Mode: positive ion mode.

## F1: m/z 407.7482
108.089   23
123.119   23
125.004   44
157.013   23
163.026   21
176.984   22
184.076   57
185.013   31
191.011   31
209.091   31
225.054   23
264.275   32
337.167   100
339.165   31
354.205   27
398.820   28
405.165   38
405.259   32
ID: No confident match or formula. It comes off at 12.4 min.

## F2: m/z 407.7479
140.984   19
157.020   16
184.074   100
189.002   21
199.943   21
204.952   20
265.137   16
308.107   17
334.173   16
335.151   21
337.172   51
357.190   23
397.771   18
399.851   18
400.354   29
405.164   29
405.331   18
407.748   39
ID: No confident match or formula. It comes off at 12.4 min.

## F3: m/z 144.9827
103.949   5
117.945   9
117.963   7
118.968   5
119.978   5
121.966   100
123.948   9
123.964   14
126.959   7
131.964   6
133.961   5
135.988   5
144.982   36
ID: Reads as inorganic or metal-containing ion. It comes off at 12.6 min.

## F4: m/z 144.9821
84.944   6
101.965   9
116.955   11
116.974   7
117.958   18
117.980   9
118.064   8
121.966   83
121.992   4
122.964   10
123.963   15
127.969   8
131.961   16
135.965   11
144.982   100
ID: Reads as inorganic or metal-containing ion. It comes off at 12.7 min.

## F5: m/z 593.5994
117.091   10 (C6H13O2+)
138.055   3
142.938   5
146.115   5
157.092   3
309.329   17
310.312   100 (C20H40NO+)
311.312   26
312.314   5
327.334   20
328.338   4
511.282   3
512.314   3
512.673   3
576.610   3
590.418   5
591.353   3
593.600   55 (C38H77N2O2+ (precursor))
ID: Tentative composition C38H77N2O2+. This spectrum alone may not be enough to confirm it. It comes off at 12.7 min.
Candidates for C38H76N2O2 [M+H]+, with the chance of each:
CCCCCCCCCCCCCCCCCC(=O)NCCNC(=O)CCCCCCCCCCCCCCCCC, p=0.45
N-(2-aminoethyl)-N-octadecanoyloctadecanamide, CCCCCCCCCCCCCCCCCC(=O)N(CCN)C(=O)CCCCCCCCCCCCCCCCC, p=0.03
something else, p=0.52

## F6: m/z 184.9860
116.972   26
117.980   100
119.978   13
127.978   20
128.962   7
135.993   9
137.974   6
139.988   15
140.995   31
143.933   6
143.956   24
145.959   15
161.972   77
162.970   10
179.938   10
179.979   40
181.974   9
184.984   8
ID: Reads as inorganic or metal-containing ion. It comes off at 12.7 min.

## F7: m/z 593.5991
117.093   10
175.128   4
186.129   7
233.176   8
234.177   7
279.882   4
282.277   4
291.222   6
309.326   23 (C20H41N2+)
309.858   4
310.311   100 (C20H40NO+)
311.314   25
327.337   31 (C20H43N2O+)
328.336   6
382.878   4
511.281   5
590.734   4
593.600   84 (C38H77N2O2+ (precursor))
ID: Tentative composition C38H77N2O2+. This spectrum alone may not be enough to confirm it. It comes off at 12.8 min.
Candidates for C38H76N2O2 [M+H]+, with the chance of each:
CCCCCCCCCCCCCCCCCC(=O)NCCNC(=O)CCCCCCCCCCCCCCCCC, p=0.45
N-(2-aminoethyl)-N-octadecanoyloctadecanamide, CCCCCCCCCCCCCCCCCC(=O)N(CCN)C(=O)CCCCCCCCCCCCCCCCC, p=0.03
something else, p=0.52

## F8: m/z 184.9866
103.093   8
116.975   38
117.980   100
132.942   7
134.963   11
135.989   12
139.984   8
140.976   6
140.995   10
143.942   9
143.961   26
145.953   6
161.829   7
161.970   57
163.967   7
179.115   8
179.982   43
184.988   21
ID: Reads as inorganic or metal-containing ion. It comes off at 12.8 min.

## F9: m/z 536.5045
250.254   16 (C17H32N+)
256.249   2
262.253   86 (C18H32N+)
263.257   15
264.262   5
280.265   12
281.266   5
282.279   5 (C18H36NO+)
489.794   2
500.486   12
501.490   4
518.496   100 (C34H64NO2+)
519.499   29
520.498   10
534.572   3
ID: Tentative composition C34H66NO3+. This ion alone may not settle the call. It comes off at 12.9 min.

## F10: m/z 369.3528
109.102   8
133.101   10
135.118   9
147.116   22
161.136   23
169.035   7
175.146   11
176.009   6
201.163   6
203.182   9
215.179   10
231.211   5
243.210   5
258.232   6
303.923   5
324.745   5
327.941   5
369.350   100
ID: Ion formula C27H45+; adduct and structure open. It comes off at 13.1 min.

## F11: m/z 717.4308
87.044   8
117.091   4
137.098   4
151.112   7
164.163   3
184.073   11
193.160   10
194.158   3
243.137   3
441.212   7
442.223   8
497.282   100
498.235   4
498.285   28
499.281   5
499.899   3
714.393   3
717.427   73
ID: Low-mass fragments fit 151.112 C10H15O+, 87.044 C4H7O2+. It comes off at 13.1 min.

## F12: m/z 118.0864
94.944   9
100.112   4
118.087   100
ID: Tentative composition C5H12NO2+. This scan alone may not settle the call. It comes off at 13.1 min.

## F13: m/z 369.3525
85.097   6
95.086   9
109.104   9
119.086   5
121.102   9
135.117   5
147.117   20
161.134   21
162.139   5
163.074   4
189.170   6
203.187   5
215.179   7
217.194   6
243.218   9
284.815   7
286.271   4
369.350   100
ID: Ion formula C27H45+; adduct and structure open. It comes off at 13.1 min.

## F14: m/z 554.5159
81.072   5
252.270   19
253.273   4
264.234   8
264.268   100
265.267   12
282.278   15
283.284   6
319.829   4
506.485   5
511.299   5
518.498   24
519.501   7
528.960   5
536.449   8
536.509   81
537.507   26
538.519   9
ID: Tentative composition C34H68NO4+. This scan alone may not settle the call. It comes off at 13.1 min.

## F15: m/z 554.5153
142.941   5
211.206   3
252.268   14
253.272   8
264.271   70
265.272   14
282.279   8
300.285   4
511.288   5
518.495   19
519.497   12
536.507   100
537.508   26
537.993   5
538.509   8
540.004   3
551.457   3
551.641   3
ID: Tentative composition C34H68NO4+. This scan alone may not settle the call. It comes off at 13.1 min.

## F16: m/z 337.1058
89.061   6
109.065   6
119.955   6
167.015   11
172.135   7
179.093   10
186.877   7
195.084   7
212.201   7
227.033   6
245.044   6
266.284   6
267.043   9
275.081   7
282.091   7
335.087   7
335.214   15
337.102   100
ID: Low-mass fragments fit 109.065 C7H9O+, 89.061 C4H9O2+. Often a marker: 89.061 (polyethylene glycol unit); isomers are possible. It comes off at 13.1 min.

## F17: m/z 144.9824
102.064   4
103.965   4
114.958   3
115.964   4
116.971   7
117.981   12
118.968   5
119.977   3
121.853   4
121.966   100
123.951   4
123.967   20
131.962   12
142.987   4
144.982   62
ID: Reads as inorganic or metal-containing ion. It comes off at 13.1 min.

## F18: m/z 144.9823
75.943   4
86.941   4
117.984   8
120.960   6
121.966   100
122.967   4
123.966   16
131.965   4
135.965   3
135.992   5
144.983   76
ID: Reads as inorganic or metal-containing ion. It comes off at 13.2 min.

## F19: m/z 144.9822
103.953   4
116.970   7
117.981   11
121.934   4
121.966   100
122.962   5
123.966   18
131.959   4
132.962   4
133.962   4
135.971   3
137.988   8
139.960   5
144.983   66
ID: Reads as inorganic or metal-containing ion. It comes off at 13.2 min.

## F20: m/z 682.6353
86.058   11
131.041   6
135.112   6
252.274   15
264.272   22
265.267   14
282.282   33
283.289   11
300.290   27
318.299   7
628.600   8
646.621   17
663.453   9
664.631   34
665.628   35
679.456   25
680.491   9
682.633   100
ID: Ion formula C42H84NO5+; adduct and structure open. It comes off at 13.2 min.

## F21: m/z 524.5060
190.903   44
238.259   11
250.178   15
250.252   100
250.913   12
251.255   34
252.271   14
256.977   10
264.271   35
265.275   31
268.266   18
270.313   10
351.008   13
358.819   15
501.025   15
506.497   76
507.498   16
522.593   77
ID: Likely formula C33H65NO3 ([M+H]+, ion C33H66NO3+). It comes off at 13.2 min.

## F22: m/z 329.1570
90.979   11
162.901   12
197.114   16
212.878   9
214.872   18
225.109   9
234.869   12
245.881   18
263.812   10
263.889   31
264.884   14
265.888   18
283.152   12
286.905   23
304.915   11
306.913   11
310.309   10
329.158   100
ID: Precursor loses CH2O2 to 283.152, C5H8O4 to 197.114. It comes off at 13.3 min.

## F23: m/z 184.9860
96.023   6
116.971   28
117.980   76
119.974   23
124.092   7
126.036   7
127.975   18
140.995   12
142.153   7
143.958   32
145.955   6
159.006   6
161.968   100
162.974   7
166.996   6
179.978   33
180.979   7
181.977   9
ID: Reads as inorganic or metal-containing ion. It comes off at 13.3 min.

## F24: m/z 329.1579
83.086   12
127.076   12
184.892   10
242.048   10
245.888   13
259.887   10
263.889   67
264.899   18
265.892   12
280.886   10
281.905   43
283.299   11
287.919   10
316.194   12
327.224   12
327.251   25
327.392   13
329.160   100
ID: Low-mass fragments fit 127.076 C7H11O2+, 83.086 C6H11+. It comes off at 13.3 min.

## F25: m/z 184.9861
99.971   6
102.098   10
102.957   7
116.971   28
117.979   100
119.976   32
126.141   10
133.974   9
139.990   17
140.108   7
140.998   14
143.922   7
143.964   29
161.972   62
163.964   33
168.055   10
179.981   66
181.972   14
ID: Reads as inorganic or metal-containing ion. It comes off at 13.3 min.

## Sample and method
Sample origin: Mus musculus
Acquired on: Bruker impact HD (Q-TOF)
Material: maternal small intestine
Time: embryonic day 17.5
Study: Maternal and fetal metabolites during MIA (mouse) Streptomycin/control E17.5
